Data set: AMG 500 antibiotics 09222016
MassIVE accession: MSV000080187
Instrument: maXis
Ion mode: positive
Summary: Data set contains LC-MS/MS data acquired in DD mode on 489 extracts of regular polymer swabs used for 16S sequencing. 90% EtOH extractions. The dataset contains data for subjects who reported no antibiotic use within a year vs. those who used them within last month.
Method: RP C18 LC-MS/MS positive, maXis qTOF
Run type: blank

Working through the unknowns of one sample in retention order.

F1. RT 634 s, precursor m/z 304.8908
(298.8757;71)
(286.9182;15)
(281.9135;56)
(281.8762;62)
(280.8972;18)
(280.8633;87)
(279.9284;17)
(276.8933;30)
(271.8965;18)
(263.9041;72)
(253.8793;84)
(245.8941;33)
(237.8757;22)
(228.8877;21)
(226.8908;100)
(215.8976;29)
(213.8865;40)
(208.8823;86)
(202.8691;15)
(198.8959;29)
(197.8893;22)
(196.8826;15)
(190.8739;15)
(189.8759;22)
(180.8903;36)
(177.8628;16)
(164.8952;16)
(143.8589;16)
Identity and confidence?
Reads as inorganic or metal-containing ion.

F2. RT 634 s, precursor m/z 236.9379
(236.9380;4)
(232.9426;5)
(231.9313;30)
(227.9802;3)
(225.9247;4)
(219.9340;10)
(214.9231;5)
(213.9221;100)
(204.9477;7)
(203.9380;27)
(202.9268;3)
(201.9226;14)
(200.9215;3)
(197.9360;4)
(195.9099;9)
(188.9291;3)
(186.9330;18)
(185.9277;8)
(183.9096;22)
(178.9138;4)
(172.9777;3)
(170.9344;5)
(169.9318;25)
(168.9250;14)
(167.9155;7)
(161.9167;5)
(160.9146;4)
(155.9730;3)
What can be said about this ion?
Reads as inorganic or metal-containing ion.

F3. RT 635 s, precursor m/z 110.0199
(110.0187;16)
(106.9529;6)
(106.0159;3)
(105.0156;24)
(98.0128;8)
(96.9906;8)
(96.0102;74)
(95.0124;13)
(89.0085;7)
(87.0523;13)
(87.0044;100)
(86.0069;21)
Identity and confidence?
Reads as magnesium adduct ion (MgC2H4N3O+). A better scan would help confirm this.

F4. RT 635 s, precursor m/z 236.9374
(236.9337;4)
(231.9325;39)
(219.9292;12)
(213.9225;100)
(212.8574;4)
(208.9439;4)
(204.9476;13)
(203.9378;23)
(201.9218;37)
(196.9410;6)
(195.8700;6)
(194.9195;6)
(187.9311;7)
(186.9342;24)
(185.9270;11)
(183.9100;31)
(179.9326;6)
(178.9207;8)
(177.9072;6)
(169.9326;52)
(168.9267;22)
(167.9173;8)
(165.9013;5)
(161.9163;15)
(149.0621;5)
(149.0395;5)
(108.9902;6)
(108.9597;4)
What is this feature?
Reads as inorganic or metal-containing ion.

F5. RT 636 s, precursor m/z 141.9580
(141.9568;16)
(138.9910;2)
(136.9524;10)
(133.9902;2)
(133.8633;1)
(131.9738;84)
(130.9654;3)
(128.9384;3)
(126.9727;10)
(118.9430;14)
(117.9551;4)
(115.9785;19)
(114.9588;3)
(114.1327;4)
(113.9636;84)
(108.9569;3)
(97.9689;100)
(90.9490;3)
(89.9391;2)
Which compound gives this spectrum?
Reads as inorganic or metal-containing ion.

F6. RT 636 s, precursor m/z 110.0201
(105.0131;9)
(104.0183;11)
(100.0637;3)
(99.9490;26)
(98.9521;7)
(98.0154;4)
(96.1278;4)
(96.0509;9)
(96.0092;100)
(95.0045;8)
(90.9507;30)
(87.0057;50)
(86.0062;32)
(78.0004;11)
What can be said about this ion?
Reads as magnesium adduct ion (MgC2H4N3O+). A better scan would help confirm this.

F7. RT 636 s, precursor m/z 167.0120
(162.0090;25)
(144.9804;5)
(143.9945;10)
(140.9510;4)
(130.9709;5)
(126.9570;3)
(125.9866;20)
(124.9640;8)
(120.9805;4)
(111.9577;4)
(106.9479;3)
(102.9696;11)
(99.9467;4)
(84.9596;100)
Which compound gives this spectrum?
Reads as inorganic or metal-containing ion.

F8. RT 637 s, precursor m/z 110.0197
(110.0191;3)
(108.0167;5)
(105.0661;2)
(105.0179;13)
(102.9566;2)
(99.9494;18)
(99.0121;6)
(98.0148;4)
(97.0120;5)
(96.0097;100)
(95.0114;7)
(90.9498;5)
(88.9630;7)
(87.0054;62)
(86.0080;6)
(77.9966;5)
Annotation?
Reads as magnesium adduct ion (MgC2H7O2Na+). A better scan would help confirm this.

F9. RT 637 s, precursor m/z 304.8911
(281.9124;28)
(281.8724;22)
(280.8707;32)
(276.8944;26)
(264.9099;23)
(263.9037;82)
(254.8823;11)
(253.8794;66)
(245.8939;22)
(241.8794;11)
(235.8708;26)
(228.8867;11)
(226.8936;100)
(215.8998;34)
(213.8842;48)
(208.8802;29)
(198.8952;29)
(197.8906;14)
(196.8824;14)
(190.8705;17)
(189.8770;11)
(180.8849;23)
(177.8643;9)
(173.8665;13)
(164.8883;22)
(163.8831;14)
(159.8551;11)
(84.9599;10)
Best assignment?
Reads as inorganic or metal-containing ion.

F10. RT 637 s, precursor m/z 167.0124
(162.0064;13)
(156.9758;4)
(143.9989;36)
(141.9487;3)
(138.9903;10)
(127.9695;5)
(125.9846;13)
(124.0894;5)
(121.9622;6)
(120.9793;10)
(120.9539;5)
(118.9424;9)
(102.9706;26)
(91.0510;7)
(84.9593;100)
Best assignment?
Reads as inorganic or metal-containing ion.

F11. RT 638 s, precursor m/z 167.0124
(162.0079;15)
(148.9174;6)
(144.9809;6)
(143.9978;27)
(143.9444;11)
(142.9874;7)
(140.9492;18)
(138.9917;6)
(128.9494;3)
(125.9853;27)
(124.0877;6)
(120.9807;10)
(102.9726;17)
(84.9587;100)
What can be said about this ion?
Reads as inorganic or metal-containing ion.

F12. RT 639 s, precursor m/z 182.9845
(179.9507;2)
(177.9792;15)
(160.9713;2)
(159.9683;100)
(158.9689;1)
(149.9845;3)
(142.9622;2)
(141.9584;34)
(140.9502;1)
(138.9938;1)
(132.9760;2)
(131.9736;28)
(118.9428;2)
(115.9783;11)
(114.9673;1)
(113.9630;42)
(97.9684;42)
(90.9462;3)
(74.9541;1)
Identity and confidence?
Reads as inorganic or metal-containing ion.

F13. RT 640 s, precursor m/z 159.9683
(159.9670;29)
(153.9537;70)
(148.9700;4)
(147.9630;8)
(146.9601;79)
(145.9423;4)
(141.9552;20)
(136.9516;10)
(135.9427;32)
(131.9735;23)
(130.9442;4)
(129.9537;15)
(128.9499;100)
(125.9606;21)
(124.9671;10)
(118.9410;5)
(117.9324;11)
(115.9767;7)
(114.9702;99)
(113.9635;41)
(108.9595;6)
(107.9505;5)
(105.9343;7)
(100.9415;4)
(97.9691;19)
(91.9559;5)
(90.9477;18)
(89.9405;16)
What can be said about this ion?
Reads as inorganic or metal-containing ion.

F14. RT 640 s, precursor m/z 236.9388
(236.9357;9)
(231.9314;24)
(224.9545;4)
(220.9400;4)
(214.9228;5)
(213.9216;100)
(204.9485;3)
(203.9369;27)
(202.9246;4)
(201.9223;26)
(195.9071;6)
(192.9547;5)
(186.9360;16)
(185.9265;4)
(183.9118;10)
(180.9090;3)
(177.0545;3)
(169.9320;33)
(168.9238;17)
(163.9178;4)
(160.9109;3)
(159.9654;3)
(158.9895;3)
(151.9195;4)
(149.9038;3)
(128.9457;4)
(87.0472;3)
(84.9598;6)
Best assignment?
Reads as inorganic or metal-containing ion.

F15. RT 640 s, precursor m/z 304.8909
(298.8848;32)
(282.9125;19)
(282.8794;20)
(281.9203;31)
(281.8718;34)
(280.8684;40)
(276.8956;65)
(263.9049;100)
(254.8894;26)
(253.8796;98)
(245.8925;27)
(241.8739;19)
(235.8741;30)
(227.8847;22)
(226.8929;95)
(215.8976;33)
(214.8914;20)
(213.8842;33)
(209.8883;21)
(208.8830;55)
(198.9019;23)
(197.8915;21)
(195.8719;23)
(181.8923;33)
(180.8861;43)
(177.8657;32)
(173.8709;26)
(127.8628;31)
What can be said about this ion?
Reads as inorganic or metal-containing ion.
